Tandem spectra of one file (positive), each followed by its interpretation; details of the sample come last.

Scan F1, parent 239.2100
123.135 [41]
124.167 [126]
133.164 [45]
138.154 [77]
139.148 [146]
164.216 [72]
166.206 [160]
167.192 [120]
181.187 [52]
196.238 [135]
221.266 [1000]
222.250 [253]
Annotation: Composition C14H27N2O+; not identified further. A better scan would help confirm this. Some main peaks are unassigned, so the spectrum may be mixed. It comes off at 1047 s.

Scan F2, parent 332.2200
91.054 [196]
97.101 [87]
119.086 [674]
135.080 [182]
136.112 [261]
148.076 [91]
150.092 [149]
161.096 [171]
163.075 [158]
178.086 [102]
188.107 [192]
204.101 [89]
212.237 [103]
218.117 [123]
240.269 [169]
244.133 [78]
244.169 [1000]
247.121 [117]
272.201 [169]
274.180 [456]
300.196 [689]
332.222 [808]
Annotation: Ion formula probably C20H30NO3+. It comes off at 1051 s.

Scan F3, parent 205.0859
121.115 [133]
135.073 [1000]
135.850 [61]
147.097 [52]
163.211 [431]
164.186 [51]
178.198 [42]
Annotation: Ion formula probably C12H13O3+. A better scan would help confirm this. Some main peaks are unassigned, so the spectrum may be mixed. It comes off at 1064 s.

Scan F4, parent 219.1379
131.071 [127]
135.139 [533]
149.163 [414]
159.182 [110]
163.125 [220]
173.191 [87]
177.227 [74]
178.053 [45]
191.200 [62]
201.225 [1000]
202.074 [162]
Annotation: Ion formula probably C14H19O2+. A better scan would help confirm this. Some main peaks are unassigned, so the spectrum may be mixed. It comes off at 1065 s.

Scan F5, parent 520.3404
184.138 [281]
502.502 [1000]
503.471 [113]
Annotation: Composition C26H51NO7P+; not identified further. A better scan would help confirm this. Some main peaks are unassigned, so the spectrum may be mixed. It comes off at 1067 s.

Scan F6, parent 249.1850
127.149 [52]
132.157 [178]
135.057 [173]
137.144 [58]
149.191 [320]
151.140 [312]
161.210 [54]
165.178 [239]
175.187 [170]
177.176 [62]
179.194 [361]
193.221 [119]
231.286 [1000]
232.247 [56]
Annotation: Composition C16H25O2+; not identified further. A better scan would help confirm this. Some main peaks are unassigned, so the spectrum may be mixed. It comes off at 1073 s.

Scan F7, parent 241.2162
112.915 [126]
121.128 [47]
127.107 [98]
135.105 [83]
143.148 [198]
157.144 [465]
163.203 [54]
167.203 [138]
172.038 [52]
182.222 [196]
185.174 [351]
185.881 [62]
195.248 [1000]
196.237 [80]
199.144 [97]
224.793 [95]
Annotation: Composition C15H29O2+; not identified further. A better scan would help confirm this. Some main peaks are unassigned, so the spectrum may be mixed. It comes off at 1080 s.

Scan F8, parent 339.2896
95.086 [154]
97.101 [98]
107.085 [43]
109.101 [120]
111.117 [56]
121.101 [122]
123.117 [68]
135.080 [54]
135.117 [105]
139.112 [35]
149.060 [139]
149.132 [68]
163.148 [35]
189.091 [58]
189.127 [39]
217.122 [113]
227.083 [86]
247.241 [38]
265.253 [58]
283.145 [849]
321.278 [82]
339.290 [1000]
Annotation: Ion formula probably C21H39O3+. It comes off at 1086 s.

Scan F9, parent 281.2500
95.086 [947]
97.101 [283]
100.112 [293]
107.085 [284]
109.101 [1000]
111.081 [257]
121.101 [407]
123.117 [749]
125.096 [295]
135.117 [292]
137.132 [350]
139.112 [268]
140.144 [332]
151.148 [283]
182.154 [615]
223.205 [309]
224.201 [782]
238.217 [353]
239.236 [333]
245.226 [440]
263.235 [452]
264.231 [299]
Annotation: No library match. No formula scored well. It comes off at 1090 s.

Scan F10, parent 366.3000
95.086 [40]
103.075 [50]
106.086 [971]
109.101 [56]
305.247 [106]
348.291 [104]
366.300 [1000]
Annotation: A weak lead: FA 18:3 amide of diethanolamine, C22H39NO3, [M+H]+. It comes off at 1091 s.

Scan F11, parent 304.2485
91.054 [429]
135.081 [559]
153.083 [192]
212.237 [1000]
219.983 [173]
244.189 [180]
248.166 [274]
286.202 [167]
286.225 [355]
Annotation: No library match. Ranked ion formulas (unconfirmed): C16H34NO4+ 0.36. Low-mass fragments fit 91.054 C7H7+. Commonly read as 91.054 (benzyl or tropylium), though other structures fit. It comes off at 1106 s.

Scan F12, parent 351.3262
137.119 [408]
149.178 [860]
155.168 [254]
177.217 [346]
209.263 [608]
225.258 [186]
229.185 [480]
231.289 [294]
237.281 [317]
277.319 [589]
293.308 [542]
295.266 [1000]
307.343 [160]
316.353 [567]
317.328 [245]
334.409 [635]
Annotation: Ion formula probably C23H43O2+. A better scan would help confirm this. It comes off at 1110 s.

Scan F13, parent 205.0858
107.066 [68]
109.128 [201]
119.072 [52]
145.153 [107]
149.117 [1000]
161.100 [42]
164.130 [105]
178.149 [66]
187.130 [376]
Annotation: Composition C12H13O3+; not identified further. A better scan would help confirm this. Some main peaks are unassigned, so the spectrum may be mixed. It comes off at 1125 s.

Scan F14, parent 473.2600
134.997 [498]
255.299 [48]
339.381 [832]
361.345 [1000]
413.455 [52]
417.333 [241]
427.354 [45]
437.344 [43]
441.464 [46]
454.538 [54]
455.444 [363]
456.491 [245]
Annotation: Composition C22H43NaO7P+; not identified further. A better scan would help confirm this. Some main peaks are unassigned, so the spectrum may be mixed. It comes off at 1126 s.

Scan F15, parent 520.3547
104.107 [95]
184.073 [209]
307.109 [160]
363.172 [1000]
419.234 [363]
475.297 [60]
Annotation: Ion formula probably C30H51NO4P+. It comes off at 1130 s.

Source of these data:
Source: Homo sapiens
Instrument: LTQ Orbitrap Velos
Preparation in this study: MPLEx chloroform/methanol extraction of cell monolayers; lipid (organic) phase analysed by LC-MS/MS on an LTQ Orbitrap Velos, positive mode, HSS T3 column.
Time: 0 h
Treatment: icMERS-CoV infection
Method: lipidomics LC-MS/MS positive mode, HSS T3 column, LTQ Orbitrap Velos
Material: primary human airway epithelial cells
Title: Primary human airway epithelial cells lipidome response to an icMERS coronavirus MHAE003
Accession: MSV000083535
